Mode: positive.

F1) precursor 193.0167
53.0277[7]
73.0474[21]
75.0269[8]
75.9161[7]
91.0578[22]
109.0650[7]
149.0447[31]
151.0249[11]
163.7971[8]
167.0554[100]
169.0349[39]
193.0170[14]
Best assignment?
Reads as siloxane background ion. Estimated probability 0.95. RT = 17.5 min

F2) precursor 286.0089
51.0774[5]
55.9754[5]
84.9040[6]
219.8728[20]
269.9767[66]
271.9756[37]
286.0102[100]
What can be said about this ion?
Reads as inorganic or metal-containing ion. Estimated probability 0.80. RT = 17.4 min

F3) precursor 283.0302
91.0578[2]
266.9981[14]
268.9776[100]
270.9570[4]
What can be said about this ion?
Reads as inorganic or metal-containing ion. Estimated probability 0.80. RT = 17.6 min

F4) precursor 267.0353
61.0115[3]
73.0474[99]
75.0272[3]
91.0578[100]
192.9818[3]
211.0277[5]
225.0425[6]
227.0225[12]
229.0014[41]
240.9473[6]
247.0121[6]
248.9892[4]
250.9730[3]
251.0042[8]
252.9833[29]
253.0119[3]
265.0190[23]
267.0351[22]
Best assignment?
Reads as metal adduct ion. This scan alone may not settle the call. Estimated probability 0.95. RT = 17.5 min

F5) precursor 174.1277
58.9842[2]
61.9241[2]
72.9669[2]
75.0265[5]
88.0219[9]
93.0368[6]
93.0546[2]
118.0652[7] C8H8N+ (loss of C4H8)
132.0808[24] C9H10N+ (loss of C3H6)
144.0807[3] C10H10N+ (loss of C2H6)
145.0883[4] C10H11N+•
158.0962[6] C11H12N+ (loss of CH4)
159.1042[10] C11H13N+•
167.0557[4]
174.1277[100] precursor
Annotation?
[M+H]+ of C12H15N, probably 2,2,4-Trimethyl-1,2-dihydroquinoline, CC1=CC(C)(C)Nc2ccccc21. Estimated probability 0.81. RT = 17.5 min.
Ranked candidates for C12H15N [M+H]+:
- 0.81 2,2,4-Trimethyl-1,2-dihydroquinoline, CC1=CC(C)(C)Nc2ccccc21
- 0.19 not listed

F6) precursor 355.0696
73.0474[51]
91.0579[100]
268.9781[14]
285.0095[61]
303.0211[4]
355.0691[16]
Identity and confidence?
Reads as siloxane background ion. Estimated probability 0.95. RT = 17.3 min

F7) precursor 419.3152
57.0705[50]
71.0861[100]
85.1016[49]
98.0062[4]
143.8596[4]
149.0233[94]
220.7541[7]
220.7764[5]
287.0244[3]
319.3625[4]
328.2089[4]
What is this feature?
Low-mass fragments fit 149.0233 C8H5O3+, 85.1016 C6H13+, 71.0861 C5H11+. Often a marker: 149.0233 (phthalate); isomers are possible. No confident formula. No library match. RT = 17.5 min

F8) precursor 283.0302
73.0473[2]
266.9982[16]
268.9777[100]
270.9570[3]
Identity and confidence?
Reads as inorganic or metal-containing ion. Estimated probability 0.80. RT = 17.5 min

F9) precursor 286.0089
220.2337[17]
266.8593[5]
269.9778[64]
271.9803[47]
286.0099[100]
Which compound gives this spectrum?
Reads as inorganic or metal-containing ion. Estimated probability 0.80. RT = 17.3 min

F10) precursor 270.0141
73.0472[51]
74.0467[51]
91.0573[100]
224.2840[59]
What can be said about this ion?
Reads as magnesium adduct ion (MgC14H7O3Na+). This scan alone may not settle the call. Estimated probability 0.94. RT = 17.3 min

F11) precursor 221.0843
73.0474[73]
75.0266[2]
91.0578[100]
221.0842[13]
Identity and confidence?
Reads as metal adduct ion. Estimated probability 0.97. RT = 17.4 min

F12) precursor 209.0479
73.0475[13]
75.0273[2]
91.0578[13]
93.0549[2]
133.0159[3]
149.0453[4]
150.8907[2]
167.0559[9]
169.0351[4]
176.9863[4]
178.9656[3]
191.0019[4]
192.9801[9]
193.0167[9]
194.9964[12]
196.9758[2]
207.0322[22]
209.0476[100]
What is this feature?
Reads as siloxane background ion. Estimated probability 0.95. RT = 17.4 min

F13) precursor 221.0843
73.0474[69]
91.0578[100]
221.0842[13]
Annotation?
Reads as metal adduct ion. Estimated probability 0.97. RT = 17.5 min

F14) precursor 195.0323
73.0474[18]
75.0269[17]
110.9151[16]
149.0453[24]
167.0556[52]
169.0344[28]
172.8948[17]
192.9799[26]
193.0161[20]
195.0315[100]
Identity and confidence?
Reads as siloxane background ion. Estimated probability 0.95. RT = 17.5 min

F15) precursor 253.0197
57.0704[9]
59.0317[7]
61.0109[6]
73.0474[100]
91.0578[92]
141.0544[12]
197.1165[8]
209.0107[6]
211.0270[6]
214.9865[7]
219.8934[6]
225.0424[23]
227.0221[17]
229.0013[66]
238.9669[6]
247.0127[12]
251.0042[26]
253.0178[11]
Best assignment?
Reads as iron adduct ion (FeC7H17O4S+). Estimated probability 0.92. RT = 17.5 min

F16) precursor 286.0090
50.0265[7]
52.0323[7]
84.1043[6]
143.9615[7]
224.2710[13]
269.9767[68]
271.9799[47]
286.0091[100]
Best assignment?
Reads as inorganic or metal-containing ion. This scan alone may not settle the call. Estimated probability 0.78. RT = 17.5 min

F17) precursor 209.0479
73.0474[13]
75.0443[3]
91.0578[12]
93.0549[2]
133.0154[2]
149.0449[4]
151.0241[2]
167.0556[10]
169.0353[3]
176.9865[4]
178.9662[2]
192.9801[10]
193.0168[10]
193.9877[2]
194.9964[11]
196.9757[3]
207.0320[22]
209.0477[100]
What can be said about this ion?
Reads as siloxane background ion. Estimated probability 0.95. RT = 17.5 min

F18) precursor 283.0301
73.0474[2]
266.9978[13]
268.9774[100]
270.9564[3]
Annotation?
Reads as inorganic or metal-containing ion. Estimated probability 0.80. RT = 17.4 min

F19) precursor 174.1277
69.9815[3]
75.0266[10]
75.0444[4]
88.0220[12]
93.0368[7]
93.0545[3]
118.0655[10] C8H8N+ (loss of C4H8)
127.0168[2]
132.0809[25] C9H10N+ (loss of C3H6)
145.0888[4] C10H11N+•
158.0962[4] C11H12N+ (loss of CH4)
159.1046[10] C11H13N+•
174.1279[100] precursor
Which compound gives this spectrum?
Tentatively 2,2,4-Trimethyl-1,2-dihydroquinoline, CC1=CC(C)(C)Nc2ccccc21 (C12H15N, [M+H]+). Estimated probability 0.69. RT = 17.4 min.
Ranked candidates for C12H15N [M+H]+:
- 0.69 2,2,4-Trimethyl-1,2-dihydroquinoline, CC1=CC(C)(C)Nc2ccccc21
- 0.31 not listed

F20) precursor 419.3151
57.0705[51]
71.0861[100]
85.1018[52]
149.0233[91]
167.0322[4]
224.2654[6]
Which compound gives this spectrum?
Formula candidates: C26H43O4+, score 0.74. The first would be C26H42O4 as [M+H]+. Under C26H43O4+: peaks explained: 149.0233 C8H5O3+, 85.1018 C6H13+, 71.0861 C5H11+, 57.0705 C4H9+. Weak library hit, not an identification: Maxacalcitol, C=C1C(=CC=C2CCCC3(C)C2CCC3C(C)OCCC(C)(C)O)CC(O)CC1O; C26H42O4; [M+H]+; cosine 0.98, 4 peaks. RT = 17.4 min

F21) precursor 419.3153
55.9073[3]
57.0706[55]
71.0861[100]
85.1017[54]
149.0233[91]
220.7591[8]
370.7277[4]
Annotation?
Low-mass fragments fit 149.0233 C8H5O3+, 85.1017 C6H13+, 71.0861 C5H11+. Often a marker: 149.0233 (phthalate); isomers are possible. No confident formula. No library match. RT = 17.6 min

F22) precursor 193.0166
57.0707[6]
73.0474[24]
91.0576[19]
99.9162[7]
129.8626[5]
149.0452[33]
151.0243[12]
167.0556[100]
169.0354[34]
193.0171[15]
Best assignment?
Reads as siloxane background ion. Estimated probability 0.95. RT = 17.4 min

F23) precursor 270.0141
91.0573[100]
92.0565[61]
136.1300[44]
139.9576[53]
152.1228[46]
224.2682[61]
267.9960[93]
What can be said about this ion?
Reads as magnesium adduct ion (MgC14H7O3Na+). This scan alone may not settle the call. Estimated probability 0.94. RT = 17.4 min

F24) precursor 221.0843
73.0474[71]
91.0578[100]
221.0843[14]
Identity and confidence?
Reads as metal adduct ion. Estimated probability 0.97. RT = 17.4 min

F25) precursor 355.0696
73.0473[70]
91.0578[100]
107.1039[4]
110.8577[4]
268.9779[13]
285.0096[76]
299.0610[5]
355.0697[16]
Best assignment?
Reads as siloxane background ion. Estimated probability 0.95. RT = 17.5 min

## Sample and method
Source: Trichormus variabilis ATCC 29413
Mass spectrometer: Q Exactive HF
Study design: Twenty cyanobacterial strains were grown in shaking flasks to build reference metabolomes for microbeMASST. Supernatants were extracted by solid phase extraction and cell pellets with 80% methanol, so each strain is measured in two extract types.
This injection: setting: shaking flask culture; extract: solid phase extraction; material: culture supernatant
Dataset: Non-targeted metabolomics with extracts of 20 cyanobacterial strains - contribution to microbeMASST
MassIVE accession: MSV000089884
